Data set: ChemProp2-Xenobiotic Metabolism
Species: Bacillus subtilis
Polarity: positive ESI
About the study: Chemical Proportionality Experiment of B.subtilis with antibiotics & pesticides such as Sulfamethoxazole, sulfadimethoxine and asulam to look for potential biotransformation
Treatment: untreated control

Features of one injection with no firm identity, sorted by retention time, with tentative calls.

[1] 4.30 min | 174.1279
57.0341	4
57.0706	3	C4H9+
91.0544	2	C7H7+
92.9007	4
118.0654	12	C8H8N+
132.0808	24	C9H10N+
133.9267	2
144.0804	3	C10H10N+
145.0887	4	C10H11N+•
146.0597	4
146.0816	2
146.0961	2	C10H12N+
149.9413	2
150.9423	4
151.9373	7
158.0976	2	C11H12N+
159.1036	6
174.1277	100	C12H16N+ precursor
Likely 2,2,4-Trimethyl-1,2-dihydroquinoline, CC1=CC(C)(C)Nc2ccccc21 (C12H15N, [M+H]+).
Possible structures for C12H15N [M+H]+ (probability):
0.79 2,2,4-Trimethyl-1,2-dihydroquinoline, CC1=CC(C)(C)Nc2ccccc21
0.21 not listed

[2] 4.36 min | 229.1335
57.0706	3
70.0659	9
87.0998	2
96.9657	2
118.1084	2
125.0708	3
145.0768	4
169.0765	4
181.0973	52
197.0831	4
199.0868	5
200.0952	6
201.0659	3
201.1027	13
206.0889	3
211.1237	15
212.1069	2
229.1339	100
Tentative composition C14H17N2O+.

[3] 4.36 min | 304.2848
56.0502	38	C3H6N+
57.0706	44	C4H9+
58.0659	37	C3H8N+
60.0451	6	C2H6NO+
68.0500	3
71.0862	38	C5H11+
74.0607	56	C3H8NO+
85.1017	19	C6H13+
86.0606	10	C4H8NO+
88.0760	3
104.0710	3
118.0865	13	C5H12NO2+
122.0814	100	C4H12NO3+
256.2642	6	C16H34NO+
304.2846	83	C17H38NO3+ precursor
[M+H]+ of C17H37NO3; a weak lead is N,N-bis(2-hydroxyethyl)tridecan-1-amine oxide, CCCCCCCCCCCCC[N+]([O-])(CCO)CCO or something close to it.
Possible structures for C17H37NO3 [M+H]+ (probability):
0.52 N,N-bis(2-hydroxyethyl)tridecan-1-amine oxide, CCCCCCCCCCCCC[N+]([O-])(CCO)CCO
0.03 CCCCCCCCCCCC(C)[N+]([O-])(CCO)CCO (in silico)
0.45 not listed

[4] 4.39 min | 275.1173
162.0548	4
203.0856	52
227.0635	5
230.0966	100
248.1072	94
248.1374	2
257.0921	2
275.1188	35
Neutral losses: HCN to 248.1072, CH3NO to 230.0966. Tentative formulas, best first: C10H19N4O3S+ (score 0.72, explains 79%). If right, neutral C10H18N4O3S, [M+H]+. Under C10H19N4O3S+: assigned ions: 248.1072 C9H18N3O3S+, 230.0966 C9H16N3O2S+, 203.0856 C8H15N2O2S+.

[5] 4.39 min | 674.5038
57.0344	8	C3H5O+
59.0499	100	C3H7O+
74.0971	7
117.0915	23	C6H13O2+
175.1335	6	C9H19O3+
183.1625	6
217.2350	14
217.2612	3
303.3196	3
Likely PPG (11), CC(O)COC(C)COC(C)COC(C)COC(C)COC(C)COC(C)COC(C)COC(C)COC(C)COC(C)CO (C33H68O12, [M+NH4]+).
Possible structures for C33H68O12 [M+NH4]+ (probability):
0.87 PPG (11), CC(O)COC(C)COC(C)COC(C)COC(C)COC(C)COC(C)COC(C)COC(C)COC(C)COC(C)CO
0.13 not listed

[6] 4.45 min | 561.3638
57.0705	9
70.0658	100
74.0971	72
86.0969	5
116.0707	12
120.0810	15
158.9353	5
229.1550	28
Fragments with one fitting formula: 120.0810 C8H10N+, 116.0707 C5H10NO2+, 86.0969 C5H12N+.

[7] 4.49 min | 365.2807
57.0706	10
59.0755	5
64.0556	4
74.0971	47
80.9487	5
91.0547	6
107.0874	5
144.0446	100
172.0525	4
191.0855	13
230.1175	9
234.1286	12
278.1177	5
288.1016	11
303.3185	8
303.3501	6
Fragments with one fitting formula: 91.0547 C7H7+, 74.0971 C4H12N+.

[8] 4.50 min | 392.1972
74.0969	18	C4H12N+
86.0970	10	C5H12N+
91.0546	8	C7H7+
115.0548	8	C9H7+
120.0809	11	C8H10N+
130.0656	24	C9H8N+
146.0597	15	C9H8NO+
188.0707	12	C11H10NO2+
218.9348	13
232.1121	100	C17H14N+
235.1228	17	C16H15N2+
244.1108	10	C15H16O3+•
259.1231	49	C18H15N2+
260.1074	41	C18H14NO+
272.1069	10	C19H14NO+
287.1166	9
305.1281	71
319.1803	9	C21H23N2O+
Likely formula C23H25N3O3 ([M+H]+, ion C23H26N3O3+).

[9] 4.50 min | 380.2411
74.0972	36	C4H12N+
80.9485	6
120.0654	14	C4H10NO3+
128.0323	31	C3H7NNaO3+
205.8622	4
222.8060	8
227.0216	4
275.1978	12
282.2683	6
293.2087	8	C16H30NaO3+
308.2430	5	C15H34NO5+
318.2414	8	C18H33NNaO2+
339.0253	5
362.2306	23	C19H33NNaO4+
380.2408	100	C19H35NNaO5+ precursor
Tentative composition C19H35NNaO5+.
Possible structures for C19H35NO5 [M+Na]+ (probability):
0.09 CCCCCCCCCCCCCC(=O)CC(=O)NC(CO)C(=O)O (in silico)
0.05 CCCCCCCC(=O)CCCCCCCC(=O)NC(CO)C(=O)O (in silico)
0.03 N-(2,3-dihydroxypropanoyl)-N-octanoyloctanamide, CCCCCCCC(=O)N(C(=O)CCCCCCC)C(=O)C(O)CO
0.83 not listed

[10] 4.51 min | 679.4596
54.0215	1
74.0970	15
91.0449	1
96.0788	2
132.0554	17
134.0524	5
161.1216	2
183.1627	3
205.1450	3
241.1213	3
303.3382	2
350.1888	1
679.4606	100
Tentative composition C33H68NaO12+. Another ion of the same compound would help confirm this.

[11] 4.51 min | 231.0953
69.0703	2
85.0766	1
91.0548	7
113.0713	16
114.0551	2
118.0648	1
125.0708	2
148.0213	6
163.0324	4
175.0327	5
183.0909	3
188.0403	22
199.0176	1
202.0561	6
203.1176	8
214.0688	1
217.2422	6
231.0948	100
Neutral losses: C4H8 to 175.0327, C5H8 to 163.0324. Fragments with one fitting formula: 91.0548 C7H7+, 85.0766 C4H9N2+.

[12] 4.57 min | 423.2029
185.0710	17	C11H9N2O+
213.0659	18	C12H9N2O2+
224.0817	2
280.1444	100	C17H18N3O+
308.1394	12	C18H18N3O2+
[M+H]+ of C23H26N4O4; a weak lead is CC(C)CC(NC(=O)c1cc2c(cn1)[nH]c1ccccc12)C(=O)N1CCCC1C(=O)O or something close to it. Class: Carboxylic acids and derivatives.
Possible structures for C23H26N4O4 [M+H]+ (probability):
0.65 CC(C)CC(NC(=O)c1cc2c(cn1)[nH]c1ccccc12)C(=O)N1CCCC1C(=O)O
0.06 CCC(C)C(NC(=O)c1cc2c(cn1)[nH]c1ccccc12)C(=O)N1CCCC1C(=O)O
0.29 not listed

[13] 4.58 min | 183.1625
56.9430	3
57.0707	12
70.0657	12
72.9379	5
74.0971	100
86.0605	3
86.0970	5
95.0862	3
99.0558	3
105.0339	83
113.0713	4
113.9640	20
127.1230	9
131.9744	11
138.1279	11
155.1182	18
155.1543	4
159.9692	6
Fragments with one fitting formula: 138.1279 C9H16N+, 86.0970 C5H12N+, 74.0971 C4H12N+, 70.0657 C4H8N+.

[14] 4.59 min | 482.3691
57.0342	100	C3H5O+
59.0498	32	C3H7O+
74.0968	13
99.0808	15	C6H11O+
115.0758	9	C6H11O2+
117.0912	7	C6H13O2+
118.0756	5
157.1220	22	C9H17O2+
200.9053	5
202.8419	5
224.0399	6
229.8869	7
304.1866	5
355.3770	6
Likely formula C24H48O8 ([M+NH4]+, ion C24H52NO8+).
Possible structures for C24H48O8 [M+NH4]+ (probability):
0.22 C=CCOCC(C)OCC(C)OCC(C)OCC(C)OCC(C)OCC(C)OCC(C)O (in silico)
0.78 not listed

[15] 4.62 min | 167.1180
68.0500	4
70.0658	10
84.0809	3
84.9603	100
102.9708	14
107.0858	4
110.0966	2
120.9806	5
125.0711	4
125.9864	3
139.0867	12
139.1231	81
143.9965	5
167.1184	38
Tentative composition C9H15N2O+.

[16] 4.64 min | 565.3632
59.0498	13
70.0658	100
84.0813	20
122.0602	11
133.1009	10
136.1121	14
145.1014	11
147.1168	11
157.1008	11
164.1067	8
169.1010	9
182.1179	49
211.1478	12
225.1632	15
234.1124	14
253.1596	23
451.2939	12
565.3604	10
Fragments with one fitting formula: 147.1168 C11H15+, 145.1014 C11H13+, 136.1121 C9H14N+, 122.0602 C7H8NO+, 84.0813 C5H10N+.

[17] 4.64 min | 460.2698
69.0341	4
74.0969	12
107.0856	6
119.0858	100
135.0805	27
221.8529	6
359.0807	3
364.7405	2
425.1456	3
Tentative formulas, best first: C26H38NO6+ (score 0.84, explains 76%). Under C26H38NO6+: main product ions: 135.0805 C9H11O+, 119.0858 C9H11+, 107.0856 C8H11+, 74.0969 C4H12N+, 69.0341 C4H5O+. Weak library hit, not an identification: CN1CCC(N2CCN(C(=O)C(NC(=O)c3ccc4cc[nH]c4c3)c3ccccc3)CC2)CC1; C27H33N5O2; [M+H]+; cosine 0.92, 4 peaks.

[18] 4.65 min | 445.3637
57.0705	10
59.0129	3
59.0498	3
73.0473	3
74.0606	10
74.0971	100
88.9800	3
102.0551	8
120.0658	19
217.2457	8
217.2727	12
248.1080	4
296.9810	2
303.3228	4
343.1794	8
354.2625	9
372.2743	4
Tentative formulas, best first: C24H49N2O5+ (score 0.61, explains 48%). Under C24H49N2O5+: assigned ions: 372.2743 C20H38NO5+, 120.0658 C4H10NO3+, 102.0551 C4H8NO2+, 74.0971 C4H12N+, 74.0606 C3H8NO+, 57.0705 C4H9+.

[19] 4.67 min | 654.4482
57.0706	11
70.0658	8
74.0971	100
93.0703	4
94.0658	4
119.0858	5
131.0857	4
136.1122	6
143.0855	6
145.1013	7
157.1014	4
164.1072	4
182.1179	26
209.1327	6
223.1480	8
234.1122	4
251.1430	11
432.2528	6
Fragments with one fitting formula: 145.1013 C11H13+, 143.0855 C11H11+, 136.1122 C9H14N+, 119.0858 C9H11+, 74.0971 C4H12N+, 70.0658 C4H8N+. Tentative formulas, best first: C38H60N3O6+ (score 0.29, explains 91%).

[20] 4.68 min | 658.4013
57.0706	19	C4H9+
69.0706	15	C5H9+
71.0861	16	C5H11+
81.0706	17	C6H9+
83.0861	13	C6H11+
85.0290	33	C4H5O2+
85.1018	11	C6H13+
95.0860	21	C7H11+
97.1015	15	C7H13+
109.1017	15	C8H13+
111.1172	12	C8H15+
123.1173	11	C9H15+
125.1326	9	C9H17+
127.0394	10	C6H7O3+
137.1324	8	C10H17+
145.0498	11	C6H9O4+
207.2108	8	C15H27+
299.2582	100	C18H35O3+
Tentative composition C30H60NO14+.

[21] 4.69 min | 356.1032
229.0608	5	C12H9N2O3+
282.1026	23	C19H12N3+
310.0973	100	C20H12N3O+
328.1080	29	C20H14N3O2+
356.1028	40	C21H14N3O3+ precursor
Likely Pityriacitrin B, O=C(O)c1cc2c([nH]c3ccccc32)c(C(=O)c2c[nH]c3ccccc23)n1 (C21H13N3O3, [M+H]+). Class: Harmala alkaloids.
Possible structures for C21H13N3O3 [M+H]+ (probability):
0.74 Pityriacitrin B, O=C(O)c1cc2c([nH]c3ccccc32)c(C(=O)c2c[nH]c3ccccc23)n1
0.26 not listed

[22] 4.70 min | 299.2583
55.0550	11	C4H7+
57.0342	41	C3H5O+
57.0706	100	C4H9+
67.0549	17	C5H7+
69.0706	35	C5H9+
71.0862	75	C5H11+
81.0705	36	C6H9+
83.0862	26	C6H11+
85.1018	40	C6H13+
89.0600	3
95.0860	46	C7H11+
97.1017	15	C7H13+
109.1016	22	C8H13+
111.1173	8	C8H15+
123.1171	11	C9H15+
137.1328	7	C10H17+
243.2318	9	C15H31O2+
299.2582	72	C18H35O3+ precursor
Tentatively the lipid MG 15:0 (C18H36O4, [M+H-H2O]+).

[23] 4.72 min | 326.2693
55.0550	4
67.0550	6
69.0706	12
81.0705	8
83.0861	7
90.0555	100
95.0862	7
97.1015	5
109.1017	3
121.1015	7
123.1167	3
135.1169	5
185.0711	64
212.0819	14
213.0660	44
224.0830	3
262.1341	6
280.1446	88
Tentatively the lipid FA 16:1 amide of alanine (C19H35NO3, [M+H]+). Some main peaks are unassigned, so the spectrum may be mixed.

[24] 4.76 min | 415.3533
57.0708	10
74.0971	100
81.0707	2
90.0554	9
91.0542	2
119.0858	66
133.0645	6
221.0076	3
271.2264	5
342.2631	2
Fragments with one fitting formula: 119.0858 C9H11+, 90.0554 C3H8NO2+.

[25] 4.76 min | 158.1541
55.0550	45	C4H7+
56.0503	9	C3H6N+
57.0707	16	C4H9+
69.0706	81	C5H9+
70.0658	41	C4H8N+
72.0814	9	C4H10N+
78.9976	4
81.0704	5	C6H9+
83.0861	46	C6H11+
84.0813	38	C5H10N+
97.0082	11
98.0967	4	C6H12N+
102.0918	4	C5H12NO+
106.9924	10
113.0603	9
125.0028	30
140.1437	6	C9H18N+
158.1541	100	C9H20NO+ precursor
Likely formula C9H19NO ([M+H]+, ion C9H20NO+).
